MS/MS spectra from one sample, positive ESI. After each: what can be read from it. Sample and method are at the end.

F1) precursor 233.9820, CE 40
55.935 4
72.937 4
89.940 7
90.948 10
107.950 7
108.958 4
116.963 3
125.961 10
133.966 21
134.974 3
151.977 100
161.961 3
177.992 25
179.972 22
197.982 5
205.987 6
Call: Likely inorganic or metal-containing ion. (p = 0.80). Elutes at 51 s.

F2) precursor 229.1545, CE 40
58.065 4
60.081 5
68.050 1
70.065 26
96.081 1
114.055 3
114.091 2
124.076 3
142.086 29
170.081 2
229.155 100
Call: Likely Tmap, CC(C(=O)N1CCCC1C(=O)[O-])[N+](C)(C)C (C11H21N2O3, [M]+). Likely class: Carboxylic acids and derivatives. (p = 0.70). Elutes at 51 s.
Annotated peaks: 58.065: C3H8N+; 60.081: C3H10N+ protonated trimethylamine; 70.065: C4H8N+ pyrrolinium (proline/pyrrolidine immonium); 96.081: C6H10N+; 114.055: C5H8NO2+; 114.091: C6H12NO+; 124.076: C7H10NO+; 142.086: C7H12NO2+; 170.081: C8H12NO3+; 229.155: C11H21N2O3+ (precursor)
Candidates for C11H20N2O3 [M]+, with the chance of each: Tmap, CC(C(=O)N1CCCC1C(=O)[O-])[N+](C)(C)C (70%); something else (30%)

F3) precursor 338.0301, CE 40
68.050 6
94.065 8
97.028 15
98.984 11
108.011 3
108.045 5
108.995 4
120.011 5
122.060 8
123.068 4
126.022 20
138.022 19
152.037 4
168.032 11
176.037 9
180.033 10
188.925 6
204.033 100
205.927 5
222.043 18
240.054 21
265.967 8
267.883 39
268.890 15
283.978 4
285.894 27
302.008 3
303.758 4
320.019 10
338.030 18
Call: Likely formula C7H16NO10PS ([M+H]+, ion C7H17NO10PS+). Some main peaks are unassigned, so the spectrum may be mixed. Elutes at 50 s.

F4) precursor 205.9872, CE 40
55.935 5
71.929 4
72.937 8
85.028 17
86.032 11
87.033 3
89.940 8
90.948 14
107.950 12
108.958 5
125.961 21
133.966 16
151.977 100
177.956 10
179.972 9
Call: Likely inorganic or metal-containing ion. (p = 0.80). Elutes at 52 s.

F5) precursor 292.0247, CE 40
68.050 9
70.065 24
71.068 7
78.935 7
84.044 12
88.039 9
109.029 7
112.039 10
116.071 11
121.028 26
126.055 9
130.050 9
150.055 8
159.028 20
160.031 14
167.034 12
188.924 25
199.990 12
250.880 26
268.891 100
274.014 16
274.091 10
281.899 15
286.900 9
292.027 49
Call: Likely formula C8H15NO6S ([M+K]+, ion C8H15KNO6S+). Another ion of the same compound would help confirm this. (p = 0.73). Elutes at 48 s.
Annotated peaks: 68.050: C4H6N+; 70.065: C4H8N+; 84.044: C4H6NO+; 88.039: C3H6NO2+; 109.029: C6H5O2+; 112.039: C5H6NO2+; 116.071: C5H10NO2+; 121.028: C7H5O2+; 126.055: C6H8NO2+; 130.050: C5H8NO3+; 150.055: C8H8NO2+; 159.028: C6H7O5+; 167.034: C8H7O4+; 188.924: C3H2KO5S+; 274.014: C8H13KNO5S+; 292.027: C8H15KNO6S+ (precursor)

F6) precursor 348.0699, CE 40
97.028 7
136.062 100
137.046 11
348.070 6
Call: [M+H]+ of C10H14N5O7P; probably adenosine 5'-monophosphate, Nc1ncnc2c1ncn2C1OC(COP(=O)(O)O)C(O)C1O or a near isomer. Likely class: Purine nucleotides. (p = 0.85). Elutes at 53 s.
Annotated peaks: 97.028: C5H5O2+; 136.062: C5H6N5+; 137.046: C5H5N4O+; 348.070: C10H15N5O7P+ (precursor)
Candidates for C10H14N5O7P [M+H]+, with the chance of each: adenosine 5'-monophosphate, Nc1ncnc2c1ncn2C1OC(COP(=O)(O)O)C(O)C1O (45%); 3'-AMP, Nc1ncnc2c1ncn2C1OC(CO)C(OP(=O)(O)O)C1O (3%); something else (52%)

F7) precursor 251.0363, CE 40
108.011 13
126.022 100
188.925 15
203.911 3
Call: Tentative composition C4H15N2O6S2+. (p = 0.81). Elutes at 49 s.
Annotated peaks: 108.011: C2H6NO2S+; 126.022: C2H8NO3S+

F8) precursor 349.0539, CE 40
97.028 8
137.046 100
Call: Likely Inosine-5'-monophosphate, O=c1nc[nH]c2c1ncn2C1OC(COP(=O)(O)O)C(O)C1O (C10H13N4O8P, [M+H]+). Likely class: Purine nucleotides. (p = 0.88). Elutes at 51 s.
Annotated peaks: 97.028: C5H5O2+; 137.046: C5H5N4O+ from *n1cnc2c(=O)nc[nH]c21
Candidates for C10H13N4O8P [M+H]+, with the chance of each: Inosine-5'-monophosphate, O=c1nc[nH]c2c1ncn2C1OC(COP(=O)(O)O)C(O)C1O (88%); something else (12%)

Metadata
Source: Homo sapiens
MS platform: Thermo Q Exactive HF-X Orbitrap
Run details: material: monocytes (cultured cells); treatment: beta-glucan; method: reversed phase C18, positive mode; chromatography: Reversed phase; ACQUITY UPLC BEH C18 (100 x 2.1mm,1.7um); sample source: Cultured cells
Project: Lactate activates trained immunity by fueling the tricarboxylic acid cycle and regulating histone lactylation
